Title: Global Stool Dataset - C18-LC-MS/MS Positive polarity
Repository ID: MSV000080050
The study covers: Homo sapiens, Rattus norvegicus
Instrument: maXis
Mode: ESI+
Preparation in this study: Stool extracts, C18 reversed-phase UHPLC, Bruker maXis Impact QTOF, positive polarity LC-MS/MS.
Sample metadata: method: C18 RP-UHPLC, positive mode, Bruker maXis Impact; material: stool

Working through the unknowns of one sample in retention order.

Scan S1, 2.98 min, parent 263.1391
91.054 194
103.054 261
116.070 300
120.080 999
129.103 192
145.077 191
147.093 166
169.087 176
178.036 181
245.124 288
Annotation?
Ion C14H19N2O3+, likely [M+H]+ of C14H18N2O3; structure open.

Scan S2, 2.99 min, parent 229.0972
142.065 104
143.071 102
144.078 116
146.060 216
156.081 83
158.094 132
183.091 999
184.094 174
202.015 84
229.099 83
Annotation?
Ion C13H13N2O2+, likely [M+H]+ of C13H12N2O2; structure open.
Annotated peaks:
m/z 142.065 C10H8N+ (C3H5NO2 lost)
m/z 146.060 C9H8NO+ (C4H5NO lost)
m/z 156.081 C11H10N+ (C2H3NO2 lost)
m/z 183.091 C12H11N2+ (CH2O2 lost)
m/z 229.099 C13H13N2O2+ (precursor)

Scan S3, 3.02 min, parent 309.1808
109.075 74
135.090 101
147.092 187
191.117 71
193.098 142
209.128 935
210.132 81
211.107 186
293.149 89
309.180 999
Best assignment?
Ion formula probably C16H25N2O4+. This scan alone may not settle the call.
Annotated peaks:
m/z 109.075 C6H9N2+
m/z 147.092 C9H11N2+
m/z 191.117 C11H15N2O+
m/z 209.128 C11H17N2O2+
m/z 211.107 C10H15N2O3+ (C6H10O lost)
m/z 293.149 C15H21N2O4+ (CH4 lost)
m/z 309.180 C16H25N2O4+ (precursor)

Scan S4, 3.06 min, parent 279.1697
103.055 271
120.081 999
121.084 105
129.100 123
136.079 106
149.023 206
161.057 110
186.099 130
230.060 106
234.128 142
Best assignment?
Ion formula probably C15H23N2O3+. Class: Carboxylic acids and derivatives.
Annotated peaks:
m/z 103.055 C8H7+
m/z 120.081 C8H10N+
m/z 149.023 C8H5O3+

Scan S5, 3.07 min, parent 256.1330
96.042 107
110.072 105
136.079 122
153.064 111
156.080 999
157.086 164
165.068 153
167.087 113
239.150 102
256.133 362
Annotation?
Ion formula probably C16H18NO2+.
Annotated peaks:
m/z 156.080 C11H10N+
m/z 256.133 C16H18NO2+ (precursor)

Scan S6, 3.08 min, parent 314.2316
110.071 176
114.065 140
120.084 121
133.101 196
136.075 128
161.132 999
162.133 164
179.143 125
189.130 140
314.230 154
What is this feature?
Low-mass fragments fit 110.071 C5H8N3+. Candidate ion formulas, none certain: C17H32NO4+, score 0.24. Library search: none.

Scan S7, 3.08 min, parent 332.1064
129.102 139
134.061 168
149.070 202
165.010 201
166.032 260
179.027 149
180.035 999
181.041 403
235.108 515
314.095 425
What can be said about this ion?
Ion formula probably C16H18N3O3S+.
Annotated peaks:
m/z 129.102 C6H13N2O+
m/z 149.070 C8H9N2O+
m/z 165.010 C7H5N2OS+
m/z 166.032 C8H8NOS+
m/z 179.027 C8H7N2OS+
m/z 180.035 C8H8N2OS+•
m/z 235.108 C12H15N2O3+ (C4H3NS lost)
m/z 314.095 C16H16N3O2S+ (H2O lost)
Chance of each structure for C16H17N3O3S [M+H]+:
COc1ccc2nc(SCc3[nH]cc(C)c(=O)c3CO)[nH]c2c1 (in silico) 0.11
COc1ccc2nc(S(=O)Cc3[nH]cc(C)c(=O)c3C)[nH]c2c1 0.07
none of these 0.82

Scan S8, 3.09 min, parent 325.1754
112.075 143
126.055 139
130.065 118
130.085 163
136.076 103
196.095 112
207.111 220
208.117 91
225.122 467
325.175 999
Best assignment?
Ion C16H25N2O5+, likely [M+H]+ of C16H24N2O5; structure open.
Annotated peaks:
m/z 112.075 C6H10NO+
m/z 126.055 C6H8NO2+
m/z 130.065 C9H8N+
m/z 130.085 C6H12NO2+
m/z 196.095 C10H14NO3+
m/z 207.111 C11H15N2O2+
m/z 225.122 C11H17N2O3+
m/z 325.175 C16H25N2O5+ (precursor)
Chance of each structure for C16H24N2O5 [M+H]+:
Z-DAP(BOC)-OL, CC(C)(C)OC(=O)NCC(CO)NC(=O)OCc1ccccc1 0.07
CC(C)(C)OC(=O)NC(CO)CNC(=O)OCc1ccccc1 0.04
CC(C)(C)OC(=O)N1C(=O)CCC2(CNCC3(CC3)OC2)C1=O 0.03
none of these 0.86

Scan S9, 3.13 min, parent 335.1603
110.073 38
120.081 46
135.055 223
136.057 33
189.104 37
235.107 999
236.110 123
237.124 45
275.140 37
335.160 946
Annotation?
Ion C17H23N2O5+, likely [M+H]+ of C17H22N2O5; structure open. This scan alone may not settle the call.
Annotated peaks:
m/z 120.081 C8H10N+
m/z 135.055 C7H7N2O+
m/z 235.107 C12H15N2O3+
m/z 237.124 C12H17N2O3+ (C5H6O2 lost)
m/z 335.160 C17H23N2O5+ (precursor)

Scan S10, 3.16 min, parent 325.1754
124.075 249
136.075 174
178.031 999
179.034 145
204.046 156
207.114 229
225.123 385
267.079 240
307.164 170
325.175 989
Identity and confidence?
Ion formula probably C16H25N2O5+. This scan alone may not settle the call.

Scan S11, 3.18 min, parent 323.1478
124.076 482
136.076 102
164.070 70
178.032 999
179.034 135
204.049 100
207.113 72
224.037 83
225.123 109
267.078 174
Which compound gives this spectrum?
Low-mass fragments fit 136.076 C8H10NO+, 124.076 C7H10NO+. Formula: undetermined. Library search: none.

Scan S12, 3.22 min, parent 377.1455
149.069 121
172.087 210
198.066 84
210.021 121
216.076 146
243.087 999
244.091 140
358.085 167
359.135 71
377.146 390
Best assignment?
[M+H]+ of C17H20N4O6, probably Riboflavin, Cc1cc2nc3c(=O)[nH]c(=O)nc-3n(CC(O)C(O)C(O)CO)c2cc1C. Class: Pteridines and derivatives.
Annotated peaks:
m/z 172.087 C10H10N3+
m/z 198.066 C11H8N3O+
m/z 216.076 C11H10N3O2+
m/z 243.087 C12H11N4O2+
m/z 359.135 C17H19N4O5+ (H2O lost)
m/z 377.146 C17H21N4O6+ (precursor)
Chance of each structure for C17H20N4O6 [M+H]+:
Riboflavin, Cc1cc2nc3c(=O)[nH]c(=O)nc-3n(CC(O)C(O)C(O)CO)c2cc1C 0.87
none of these 0.13

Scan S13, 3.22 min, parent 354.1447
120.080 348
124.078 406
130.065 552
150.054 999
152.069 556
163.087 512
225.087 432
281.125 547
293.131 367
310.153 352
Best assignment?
Ion C19H20N3O4+, likely [M+H]+ of C19H19N3O4; structure open. This scan alone may not settle the call.
Annotated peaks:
m/z 120.080 C8H10N+
m/z 130.065 C9H8N+
m/z 150.054 C8H8NO2+
m/z 152.069 C8H10NO2+
m/z 163.087 C9H11N2O+
m/z 225.087 C10H13N2O4+
m/z 310.153 C18H20N3O2+ (CO2 lost)
Chance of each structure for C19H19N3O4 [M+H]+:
Cc1ncc(CO)c(C2NC(C(=O)O)Cc3c2[nH]c2ccccc32)c1O 0.37
Cc1ncc(CO)c(C=NC(Cc2c[nH]c3ccccc23)C(=O)O)c1O 0.07
O=C(O)C1=CC(=CC=NC(Cc2c[nH]c3ccccc23)C(=O)O)CCN1 0.03
none of these 0.53

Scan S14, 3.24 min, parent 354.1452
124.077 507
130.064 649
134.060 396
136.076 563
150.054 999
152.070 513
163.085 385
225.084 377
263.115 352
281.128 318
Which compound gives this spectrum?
Ion C19H20N3O4+, likely [M+H]+ of C19H19N3O4; structure open. This scan alone may not settle the call.
Annotated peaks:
m/z 130.064 C9H8N+
m/z 134.060 C8H8NO+
m/z 136.076 C8H10NO+
m/z 150.054 C8H8NO2+
m/z 152.070 C8H10NO2+
m/z 263.115 C14H17NO4+•
m/z 281.128 C17H17N2O2+ (C2H3NO2 lost)
Chance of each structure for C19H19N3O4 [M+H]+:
Cc1ncc(CO)c(C2NC(C(=O)O)Cc3c2[nH]c2ccccc32)c1O 0.33
Cc1ncc(CO)c(C=NC(Cc2c[nH]c3ccccc23)C(=O)O)c1O 0.07
none of these 0.60

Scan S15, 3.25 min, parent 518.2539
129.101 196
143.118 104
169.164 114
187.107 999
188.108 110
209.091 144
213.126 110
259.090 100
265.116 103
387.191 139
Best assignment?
Low-mass fragments fit 143.118 C7H15N2O+. Formula: undetermined. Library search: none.

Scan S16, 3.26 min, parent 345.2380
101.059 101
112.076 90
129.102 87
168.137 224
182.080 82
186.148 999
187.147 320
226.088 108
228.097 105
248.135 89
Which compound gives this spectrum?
Ion formula probably C17H33N2O5+.
Annotated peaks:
m/z 101.059 C5H9O2+
m/z 112.076 C6H10NO+
m/z 129.102 C6H13N2O+
m/z 168.137 C10H18NO+
m/z 182.080 C9H12NO3+
m/z 186.148 C10H20NO2+
m/z 187.147 C14H19+

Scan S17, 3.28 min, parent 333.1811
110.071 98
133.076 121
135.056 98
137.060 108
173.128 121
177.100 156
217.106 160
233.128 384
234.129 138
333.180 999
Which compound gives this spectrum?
Low-mass fragments fit 137.060 C8H9O2+, 133.076 C8H9N2+, 110.071 C5H8N3+. Formula: undetermined. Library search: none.

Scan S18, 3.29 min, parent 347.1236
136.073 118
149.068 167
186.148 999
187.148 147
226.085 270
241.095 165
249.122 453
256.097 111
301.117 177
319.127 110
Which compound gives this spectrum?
Ion formula probably C17H19N2O6+. This spectrum alone may not be enough to confirm it.
Annotated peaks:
m/z 187.148 C14H19+
m/z 226.085 C14H12NO2+
m/z 249.122 C13H17N2O3+ (C4H2O3 lost)
m/z 256.097 C15H14NO3+ (C2H5NO3 lost)
m/z 301.117 C16H17N2O4+ (CH2O2 lost)
m/z 319.127 C16H19N2O5+ (CO lost)

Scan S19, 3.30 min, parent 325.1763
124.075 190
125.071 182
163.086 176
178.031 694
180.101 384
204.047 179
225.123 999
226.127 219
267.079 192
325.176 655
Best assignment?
Ion formula probably C16H25N2O5+. This spectrum alone may not be enough to confirm it.
Annotated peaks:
m/z 124.075 C7H10NO+
m/z 125.071 C6H9N2O+
m/z 163.086 C9H11N2O+
m/z 225.123 C11H17N2O3+
m/z 325.176 C16H25N2O5+ (precursor)

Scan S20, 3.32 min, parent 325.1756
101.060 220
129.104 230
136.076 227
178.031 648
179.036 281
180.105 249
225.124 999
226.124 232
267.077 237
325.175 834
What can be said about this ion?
Low-mass fragments fit 101.060 C5H9O2+. Formula: undetermined. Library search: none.

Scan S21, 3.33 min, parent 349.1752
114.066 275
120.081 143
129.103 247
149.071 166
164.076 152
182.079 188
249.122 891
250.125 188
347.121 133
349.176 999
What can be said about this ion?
Ion formula probably C18H25N2O5+.
Annotated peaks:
m/z 120.081 C8H10N+
m/z 129.103 C6H13N2O+
m/z 149.071 C8H9N2O+
m/z 249.122 C13H17N2O3+
m/z 349.176 C18H25N2O5+ (precursor)

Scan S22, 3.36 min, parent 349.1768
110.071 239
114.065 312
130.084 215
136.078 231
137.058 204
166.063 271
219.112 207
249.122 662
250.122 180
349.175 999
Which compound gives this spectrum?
Ion formula probably C18H25N2O5+. This scan alone may not settle the call.

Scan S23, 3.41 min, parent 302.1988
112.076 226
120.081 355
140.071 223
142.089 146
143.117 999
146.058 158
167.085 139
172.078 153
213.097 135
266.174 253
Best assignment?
Formula: undetermined. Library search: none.

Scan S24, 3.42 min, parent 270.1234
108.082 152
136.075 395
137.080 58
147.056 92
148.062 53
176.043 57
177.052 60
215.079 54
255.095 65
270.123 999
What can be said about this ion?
Ion C15H16N3O2+, likely [M+H]+ of C15H15N3O2; structure open.

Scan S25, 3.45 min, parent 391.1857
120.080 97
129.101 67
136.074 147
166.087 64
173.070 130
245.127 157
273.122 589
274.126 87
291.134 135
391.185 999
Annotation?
Mass differences fit C6H10O4 to 245.127. Low-mass fragments fit 120.080 C8H10N+. Formula: undetermined. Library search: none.

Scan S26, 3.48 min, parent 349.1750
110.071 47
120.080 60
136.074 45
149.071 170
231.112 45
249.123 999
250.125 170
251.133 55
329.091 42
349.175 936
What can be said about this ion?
Ion C18H25N2O5+, likely [M+H]+ of C18H24N2O5; structure open.
Annotated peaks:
m/z 120.080 C8H10N+
m/z 136.074 C8H10NO+
m/z 149.071 C8H9N2O+
m/z 231.112 C13H15N2O2+
m/z 249.123 C13H17N2O3+
m/z 349.175 C18H25N2O5+ (precursor)

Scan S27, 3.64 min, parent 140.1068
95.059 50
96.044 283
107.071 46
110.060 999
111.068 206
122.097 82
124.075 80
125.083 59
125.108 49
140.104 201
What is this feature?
Ion C8H14NO+, likely [M+H]+ of C8H13NO; structure open. This spectrum alone may not be enough to confirm it.
Annotated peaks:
m/z 96.044 C5H6NO+ (C3H8 lost)
m/z 110.060 C6H8NO+ (C2H6 lost)
m/z 124.075 C7H10NO+ (CH4 lost)

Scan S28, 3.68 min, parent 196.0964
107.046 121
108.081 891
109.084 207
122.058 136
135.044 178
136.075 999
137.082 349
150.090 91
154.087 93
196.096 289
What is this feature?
Ion formula C10H14NO3+; adduct and structure open. This scan alone may not settle the call.
Annotated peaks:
m/z 108.081 C7H10N+ (C3H4O3 lost)
m/z 135.044 C8H7O2+ (C2H7NO lost)
m/z 136.075 C8H10NO+ (C2H4O2 lost)
m/z 150.090 C9H12NO+ (CH2O2 lost)
m/z 196.096 C10H14NO3+ (precursor)

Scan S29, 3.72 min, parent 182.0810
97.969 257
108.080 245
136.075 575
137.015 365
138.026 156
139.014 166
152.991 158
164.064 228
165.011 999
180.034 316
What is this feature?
Ion C9H12NO3+, likely [M+H]+ of C9H11NO3; structure open. Much of the strong signal is not assigned to this ion.

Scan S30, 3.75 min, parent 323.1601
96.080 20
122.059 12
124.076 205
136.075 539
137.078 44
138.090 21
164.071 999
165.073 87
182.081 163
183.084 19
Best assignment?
Ion formula probably C16H23N2O5+.
Annotated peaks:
m/z 124.076 C7H10NO+
m/z 136.075 C8H10NO+
m/z 164.071 C9H10NO2+
m/z 182.081 C9H12NO3+

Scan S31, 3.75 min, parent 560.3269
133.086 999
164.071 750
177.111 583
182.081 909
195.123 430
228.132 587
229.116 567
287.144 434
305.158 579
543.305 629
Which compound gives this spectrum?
Ion formula probably C24H50NO13+. This scan alone may not settle the call.

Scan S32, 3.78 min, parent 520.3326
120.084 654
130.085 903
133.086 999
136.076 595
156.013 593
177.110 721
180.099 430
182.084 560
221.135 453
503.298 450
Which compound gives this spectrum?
Ion formula probably C22H50NO12+. This scan alone may not settle the call.

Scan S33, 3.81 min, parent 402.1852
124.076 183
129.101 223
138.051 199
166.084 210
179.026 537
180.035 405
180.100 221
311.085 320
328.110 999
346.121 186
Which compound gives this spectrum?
Mass differences fit C4H8 to 346.121. Low-mass fragments fit 124.076 C7H10NO+. Formula: undetermined. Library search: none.

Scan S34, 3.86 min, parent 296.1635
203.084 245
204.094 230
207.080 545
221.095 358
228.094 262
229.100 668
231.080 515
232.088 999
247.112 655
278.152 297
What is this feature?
Mass differences fit H2O to 278.152. Formula: undetermined. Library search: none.
